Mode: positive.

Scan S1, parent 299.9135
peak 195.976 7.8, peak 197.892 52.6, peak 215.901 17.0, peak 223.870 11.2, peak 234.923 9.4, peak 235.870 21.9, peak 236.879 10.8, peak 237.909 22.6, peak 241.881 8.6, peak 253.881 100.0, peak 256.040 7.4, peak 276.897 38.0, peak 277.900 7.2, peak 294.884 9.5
Reads as inorganic or metal-containing ion. Confidence 0.80. RT = 8.5 min

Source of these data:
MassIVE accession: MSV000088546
